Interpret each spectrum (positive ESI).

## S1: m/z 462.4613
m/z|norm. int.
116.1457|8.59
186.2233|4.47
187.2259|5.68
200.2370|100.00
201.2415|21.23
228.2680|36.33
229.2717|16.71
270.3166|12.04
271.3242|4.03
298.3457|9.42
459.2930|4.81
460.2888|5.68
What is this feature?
Formula candidates: C31H60NO+ (47% of fragment height). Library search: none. Eluted at 10.9 min.

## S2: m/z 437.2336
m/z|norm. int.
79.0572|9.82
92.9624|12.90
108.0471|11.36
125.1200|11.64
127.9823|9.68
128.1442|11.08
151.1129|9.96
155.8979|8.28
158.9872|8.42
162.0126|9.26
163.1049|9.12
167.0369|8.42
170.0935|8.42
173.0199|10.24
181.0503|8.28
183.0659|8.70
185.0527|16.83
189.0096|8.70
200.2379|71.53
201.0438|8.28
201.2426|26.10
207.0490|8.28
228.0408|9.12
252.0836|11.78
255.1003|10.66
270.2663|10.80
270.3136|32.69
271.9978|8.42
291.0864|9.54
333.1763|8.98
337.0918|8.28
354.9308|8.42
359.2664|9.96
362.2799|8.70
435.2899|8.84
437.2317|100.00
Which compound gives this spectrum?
Low-mass fragments fit 128.1442 C8H18N+. No formula scored well. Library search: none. Eluted at 8.2 min.

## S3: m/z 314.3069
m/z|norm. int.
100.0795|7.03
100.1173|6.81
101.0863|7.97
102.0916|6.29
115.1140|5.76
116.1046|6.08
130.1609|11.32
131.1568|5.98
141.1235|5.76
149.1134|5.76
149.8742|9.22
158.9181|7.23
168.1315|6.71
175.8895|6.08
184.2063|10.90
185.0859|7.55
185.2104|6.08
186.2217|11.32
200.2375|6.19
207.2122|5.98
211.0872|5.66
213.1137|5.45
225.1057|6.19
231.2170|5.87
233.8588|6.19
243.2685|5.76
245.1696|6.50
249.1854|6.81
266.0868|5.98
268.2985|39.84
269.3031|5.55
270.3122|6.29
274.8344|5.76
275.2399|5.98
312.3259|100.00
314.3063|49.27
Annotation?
Best ion formula, uncertain: C19H40NO2+. This scan alone may not settle the call. Eluted at 9.6 min.

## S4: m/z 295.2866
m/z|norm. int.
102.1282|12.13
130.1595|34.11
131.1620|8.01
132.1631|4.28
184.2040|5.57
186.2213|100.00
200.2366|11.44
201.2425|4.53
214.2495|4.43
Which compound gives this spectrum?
Low-mass fragments fit 130.1595 C8H20N+, 102.1282 C6H16N+. Formula candidates: C17H35N4+ (50% of fragment height). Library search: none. Eluted at 11.4 min.

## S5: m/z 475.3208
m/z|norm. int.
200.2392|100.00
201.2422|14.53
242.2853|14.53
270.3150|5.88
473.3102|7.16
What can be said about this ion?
Formula candidates: C24H47N2O5S+ (73% of fragment height). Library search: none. Eluted at 10.8 min.

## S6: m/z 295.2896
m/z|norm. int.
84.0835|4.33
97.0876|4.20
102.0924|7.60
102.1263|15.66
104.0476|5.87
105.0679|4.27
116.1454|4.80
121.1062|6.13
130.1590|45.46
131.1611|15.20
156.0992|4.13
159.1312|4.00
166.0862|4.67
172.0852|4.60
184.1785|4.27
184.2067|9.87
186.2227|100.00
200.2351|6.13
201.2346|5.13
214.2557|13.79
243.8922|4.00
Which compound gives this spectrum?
No formula scored well. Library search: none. Eluted at 9.6 min.

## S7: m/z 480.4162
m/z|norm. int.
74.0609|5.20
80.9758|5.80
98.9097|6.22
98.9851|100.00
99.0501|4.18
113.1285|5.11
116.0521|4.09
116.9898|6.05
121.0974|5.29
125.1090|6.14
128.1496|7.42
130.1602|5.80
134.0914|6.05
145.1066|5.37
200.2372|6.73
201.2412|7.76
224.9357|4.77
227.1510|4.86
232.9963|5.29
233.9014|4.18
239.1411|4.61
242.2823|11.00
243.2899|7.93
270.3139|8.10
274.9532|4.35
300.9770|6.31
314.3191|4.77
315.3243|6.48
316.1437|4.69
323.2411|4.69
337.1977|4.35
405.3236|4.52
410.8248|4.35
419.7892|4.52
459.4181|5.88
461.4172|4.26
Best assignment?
Low-mass fragments fit 130.1602 C8H20N+, 125.1090 C7H13N2+, 74.0609 C3H8NO+. No formula scored well. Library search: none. Eluted at 9.5 min.

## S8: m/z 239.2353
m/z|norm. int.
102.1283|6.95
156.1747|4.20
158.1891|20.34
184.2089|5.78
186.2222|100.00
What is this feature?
No formula scored well. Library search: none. Eluted at 5.4 min.

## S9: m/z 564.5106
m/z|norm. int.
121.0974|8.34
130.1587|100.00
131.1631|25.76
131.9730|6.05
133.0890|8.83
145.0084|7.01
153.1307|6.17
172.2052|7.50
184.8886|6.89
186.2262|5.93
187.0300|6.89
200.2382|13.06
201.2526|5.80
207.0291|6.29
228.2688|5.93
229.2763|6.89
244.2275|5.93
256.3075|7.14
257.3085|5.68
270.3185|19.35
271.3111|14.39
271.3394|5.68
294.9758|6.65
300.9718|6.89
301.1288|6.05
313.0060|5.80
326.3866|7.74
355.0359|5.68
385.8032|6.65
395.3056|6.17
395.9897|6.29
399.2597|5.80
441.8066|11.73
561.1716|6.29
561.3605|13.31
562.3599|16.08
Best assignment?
Low-mass fragments fit 172.2052 C11H26N+, 130.1587 C8H20N+. No formula scored well. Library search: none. Eluted at 10.4 min.

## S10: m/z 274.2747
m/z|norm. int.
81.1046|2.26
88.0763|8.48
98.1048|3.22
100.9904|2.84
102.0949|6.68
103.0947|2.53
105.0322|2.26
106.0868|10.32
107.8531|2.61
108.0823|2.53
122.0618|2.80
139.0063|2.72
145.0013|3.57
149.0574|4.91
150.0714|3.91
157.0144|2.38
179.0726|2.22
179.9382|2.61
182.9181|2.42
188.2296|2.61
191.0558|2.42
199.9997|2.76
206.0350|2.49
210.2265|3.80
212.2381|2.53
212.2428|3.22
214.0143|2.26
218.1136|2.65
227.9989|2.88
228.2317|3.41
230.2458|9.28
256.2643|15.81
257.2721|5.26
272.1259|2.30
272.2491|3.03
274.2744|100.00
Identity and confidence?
Best ion formula, uncertain: C16H36NO2+. Eluted at 5.2 min.

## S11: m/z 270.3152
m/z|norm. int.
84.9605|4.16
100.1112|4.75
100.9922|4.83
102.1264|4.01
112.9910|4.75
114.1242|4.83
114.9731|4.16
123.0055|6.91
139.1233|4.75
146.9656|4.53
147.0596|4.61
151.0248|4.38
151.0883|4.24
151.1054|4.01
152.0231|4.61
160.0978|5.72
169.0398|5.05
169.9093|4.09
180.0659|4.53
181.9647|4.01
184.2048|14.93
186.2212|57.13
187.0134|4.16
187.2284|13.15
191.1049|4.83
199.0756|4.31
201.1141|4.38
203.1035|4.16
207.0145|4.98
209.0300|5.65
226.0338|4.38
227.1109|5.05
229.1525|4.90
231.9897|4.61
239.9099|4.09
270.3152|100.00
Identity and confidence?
Best ion formula, uncertain: C18H40N+. Likely class: Organonitrogen compounds. Estimated probability 0.87. Eluted at 3.5 min.
Peaks: 270.3152 C18H40N+ precursor; 186.2212 C12H28N+ (C6H12 lost); 184.2048 C12H26N+ (C6H14 lost); 102.1264 C6H16N+; 100.1112 C6H14N+

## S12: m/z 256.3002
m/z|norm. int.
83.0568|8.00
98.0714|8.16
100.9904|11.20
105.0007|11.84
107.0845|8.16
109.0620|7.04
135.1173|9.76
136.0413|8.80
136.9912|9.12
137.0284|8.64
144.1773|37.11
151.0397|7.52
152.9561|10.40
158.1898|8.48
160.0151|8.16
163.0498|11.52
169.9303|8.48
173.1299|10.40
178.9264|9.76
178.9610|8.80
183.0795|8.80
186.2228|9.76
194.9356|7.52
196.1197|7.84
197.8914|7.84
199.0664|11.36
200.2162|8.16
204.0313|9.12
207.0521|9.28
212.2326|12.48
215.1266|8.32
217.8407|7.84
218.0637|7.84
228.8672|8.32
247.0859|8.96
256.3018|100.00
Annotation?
Best ion formula, uncertain: C17H38N+. This scan alone may not settle the call. Much of the strong signal is not assigned to this ion. Eluted at 5.5 min.

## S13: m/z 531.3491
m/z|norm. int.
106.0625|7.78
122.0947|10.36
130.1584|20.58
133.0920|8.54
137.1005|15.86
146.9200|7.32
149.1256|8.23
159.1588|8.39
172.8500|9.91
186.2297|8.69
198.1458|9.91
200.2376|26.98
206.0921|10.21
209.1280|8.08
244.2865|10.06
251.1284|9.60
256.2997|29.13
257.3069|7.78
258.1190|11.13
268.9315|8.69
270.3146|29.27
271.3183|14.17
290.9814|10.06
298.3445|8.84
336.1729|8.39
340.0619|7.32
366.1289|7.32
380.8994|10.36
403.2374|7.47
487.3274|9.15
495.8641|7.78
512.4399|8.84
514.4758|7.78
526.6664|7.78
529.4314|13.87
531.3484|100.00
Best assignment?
Low-mass fragments fit 159.1588 C7H19N4+, 130.1584 C8H20N+. No formula scored well. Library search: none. Eluted at 10.0 min.

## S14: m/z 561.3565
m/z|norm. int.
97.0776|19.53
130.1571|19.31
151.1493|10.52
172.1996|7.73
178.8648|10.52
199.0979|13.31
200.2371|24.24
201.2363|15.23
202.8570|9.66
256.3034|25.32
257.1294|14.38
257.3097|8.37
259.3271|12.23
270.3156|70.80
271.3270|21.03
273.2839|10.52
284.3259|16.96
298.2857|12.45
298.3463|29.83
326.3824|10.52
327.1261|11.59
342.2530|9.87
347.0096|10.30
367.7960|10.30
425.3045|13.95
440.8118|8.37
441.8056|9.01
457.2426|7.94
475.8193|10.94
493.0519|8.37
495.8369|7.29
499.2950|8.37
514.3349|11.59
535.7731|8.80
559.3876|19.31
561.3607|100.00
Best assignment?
Low-mass fragments fit 151.1493 C11H19+, 97.0776 C5H9N2+. No formula scored well. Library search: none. Eluted at 11.4 min.

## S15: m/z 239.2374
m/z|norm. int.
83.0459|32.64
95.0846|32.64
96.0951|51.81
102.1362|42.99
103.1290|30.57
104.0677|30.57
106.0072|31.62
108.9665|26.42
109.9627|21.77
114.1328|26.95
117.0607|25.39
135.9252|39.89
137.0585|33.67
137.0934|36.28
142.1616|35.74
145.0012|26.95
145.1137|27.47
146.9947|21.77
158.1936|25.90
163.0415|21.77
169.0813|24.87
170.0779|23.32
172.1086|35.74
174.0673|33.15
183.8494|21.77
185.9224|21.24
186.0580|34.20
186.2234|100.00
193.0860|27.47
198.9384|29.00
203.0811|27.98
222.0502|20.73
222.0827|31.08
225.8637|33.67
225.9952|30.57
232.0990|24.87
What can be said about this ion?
Best ion formula, uncertain: C16H31O+. Much of the strong signal is not assigned to this ion. Eluted at 6.1 min.

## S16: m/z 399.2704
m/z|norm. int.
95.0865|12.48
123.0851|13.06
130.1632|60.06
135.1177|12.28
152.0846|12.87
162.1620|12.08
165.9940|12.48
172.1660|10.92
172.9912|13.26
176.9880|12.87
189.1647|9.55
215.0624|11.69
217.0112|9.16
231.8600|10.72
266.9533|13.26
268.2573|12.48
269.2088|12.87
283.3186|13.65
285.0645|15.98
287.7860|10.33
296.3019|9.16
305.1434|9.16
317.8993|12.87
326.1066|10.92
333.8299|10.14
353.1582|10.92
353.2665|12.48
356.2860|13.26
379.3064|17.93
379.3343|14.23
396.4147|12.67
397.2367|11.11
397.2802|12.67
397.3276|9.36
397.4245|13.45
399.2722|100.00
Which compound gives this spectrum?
Precursor loses CH2O2 to 353.2665. Low-mass fragments fit 162.1620 C7H20N3O+, 135.1177 C10H15+, 95.0865 C7H11+. No formula scored well. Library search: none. Eluted at 9.8 min.

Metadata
MS platform: maXis
Study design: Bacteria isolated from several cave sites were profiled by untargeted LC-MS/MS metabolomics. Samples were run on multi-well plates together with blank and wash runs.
This injection: run type: blank
Data set: Cave Bacteria Metabolic Profiling
Tags: Cave Bacteria
Repository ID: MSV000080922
